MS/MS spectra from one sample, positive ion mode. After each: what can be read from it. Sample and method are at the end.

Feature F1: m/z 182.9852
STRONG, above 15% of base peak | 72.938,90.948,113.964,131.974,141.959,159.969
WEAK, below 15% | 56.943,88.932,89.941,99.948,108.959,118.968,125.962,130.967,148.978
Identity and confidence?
Reads as inorganic or metal-containing ion. Retention time: 0.0 min.

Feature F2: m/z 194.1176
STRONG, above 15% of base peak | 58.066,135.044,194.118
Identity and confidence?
Tentatively (4-carboxyphenyl)methyl-trimethylazanium, C[N+](C)(C)Cc1ccc(C(=O)O)cc1 or a related isomer (C11H16NO2, [M]+). Retention time: 0.0 min.
Peak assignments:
  194.118: C11H16NO2+ precursor
  135.044: C8H7O2+ loss of C3H9N
  58.066: C3H8N+ loss of C8H8O2
Structure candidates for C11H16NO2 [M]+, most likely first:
  (4-carboxyphenyl)methyl-trimethylazanium, C[N+](C)(C)Cc1ccc(C(=O)O)cc1: 0.48
  (3-carboxyphenyl)methyl-trimethylazanium, C[N+](C)(C)Cc1cccc(C(=O)O)c1: 0.06
  something else: 0.46

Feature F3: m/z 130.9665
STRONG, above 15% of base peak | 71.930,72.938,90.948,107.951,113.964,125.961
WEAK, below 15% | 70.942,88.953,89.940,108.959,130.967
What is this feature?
Reads as inorganic or metal-containing ion. Retention time: 0.1 min.

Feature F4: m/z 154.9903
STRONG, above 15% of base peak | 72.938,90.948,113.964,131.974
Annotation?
Reads as inorganic or metal-containing ion. Retention time: 0.1 min.

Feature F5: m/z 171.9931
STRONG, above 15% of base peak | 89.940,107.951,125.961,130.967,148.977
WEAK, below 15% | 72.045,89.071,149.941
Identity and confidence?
Reads as inorganic or metal-containing ion. Retention time: 0.1 min.

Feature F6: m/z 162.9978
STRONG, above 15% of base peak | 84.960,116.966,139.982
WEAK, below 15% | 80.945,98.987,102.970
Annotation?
Reads as inorganic or metal-containing ion. This scan alone may not settle the call. Retention time: 0.1 min.

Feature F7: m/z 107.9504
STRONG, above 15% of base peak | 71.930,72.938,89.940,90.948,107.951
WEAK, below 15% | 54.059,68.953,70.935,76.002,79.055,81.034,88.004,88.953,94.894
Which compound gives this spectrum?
Reads as inorganic or metal-containing ion. Retention time: 0.1 min.

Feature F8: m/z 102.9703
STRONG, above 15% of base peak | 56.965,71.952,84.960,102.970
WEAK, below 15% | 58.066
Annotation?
Reads as inorganic or metal-containing ion. Retention time: 0.2 min.

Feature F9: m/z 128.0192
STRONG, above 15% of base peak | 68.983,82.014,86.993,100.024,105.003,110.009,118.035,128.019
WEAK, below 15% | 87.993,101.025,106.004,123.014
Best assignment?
Likely magnesium adduct ion: MgC3H6NO3+. Retention time: 0.2 min.

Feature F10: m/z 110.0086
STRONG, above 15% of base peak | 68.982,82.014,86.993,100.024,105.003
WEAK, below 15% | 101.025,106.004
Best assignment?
Likely magnesium adduct ion: MgC3H4NO2+. Retention time: 0.2 min.

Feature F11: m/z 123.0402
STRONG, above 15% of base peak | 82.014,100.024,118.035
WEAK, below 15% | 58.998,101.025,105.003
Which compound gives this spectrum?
Likely magnesium adduct ion: MgC4H7N2O+. Retention time: 0.2 min.

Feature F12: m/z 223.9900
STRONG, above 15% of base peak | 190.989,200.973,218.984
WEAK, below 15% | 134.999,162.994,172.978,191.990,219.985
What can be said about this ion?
Reads as metal adduct ion. Retention time: 0.2 min.

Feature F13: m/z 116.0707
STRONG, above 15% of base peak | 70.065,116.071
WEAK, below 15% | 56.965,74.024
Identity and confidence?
Likely Proline, O=C(O)C1CCCN1 (C5H9NO2, [M+H]+). Class: Carboxylic acids and derivatives. Retention time: 0.2 min.
Peak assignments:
  116.071: C5H10NO2+ precursor
  74.024: C2H4NO2+ loss of C3H6
  70.065: C4H8N+ pyrrolinium (proline/pyrrolidine immonium)
Structure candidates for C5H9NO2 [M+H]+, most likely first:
  Proline, O=C(O)C1CCCN1: 0.78
  something else: 0.22

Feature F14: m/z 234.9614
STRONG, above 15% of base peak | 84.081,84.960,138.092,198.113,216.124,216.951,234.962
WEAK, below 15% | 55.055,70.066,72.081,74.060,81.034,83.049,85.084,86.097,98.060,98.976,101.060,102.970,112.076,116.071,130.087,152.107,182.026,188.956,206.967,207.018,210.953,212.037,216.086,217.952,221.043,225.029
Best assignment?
Reads as inorganic or metal-containing ion. This scan alone may not settle the call. Retention time: 0.2 min.

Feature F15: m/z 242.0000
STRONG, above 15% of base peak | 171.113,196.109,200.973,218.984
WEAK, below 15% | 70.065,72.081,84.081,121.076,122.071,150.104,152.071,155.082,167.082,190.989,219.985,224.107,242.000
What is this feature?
Reads as inorganic or metal-containing ion. This scan alone may not settle the call. Retention time: 0.2 min.

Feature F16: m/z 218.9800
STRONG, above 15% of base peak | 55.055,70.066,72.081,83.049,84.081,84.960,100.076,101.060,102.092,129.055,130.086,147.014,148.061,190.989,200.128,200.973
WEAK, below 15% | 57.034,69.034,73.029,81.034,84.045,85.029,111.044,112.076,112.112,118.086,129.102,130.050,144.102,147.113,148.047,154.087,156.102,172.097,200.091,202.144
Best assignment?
Reads as inorganic or metal-containing ion. This scan alone may not settle the call. Retention time: 0.2 min.

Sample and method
Species: Rattus norvegicus
MS platform: Q Exactive
Preparation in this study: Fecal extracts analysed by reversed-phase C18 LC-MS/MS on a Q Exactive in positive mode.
Material: feces
Treatment: prebiotic diet
Data set: ONR Primary - Rat - fecal
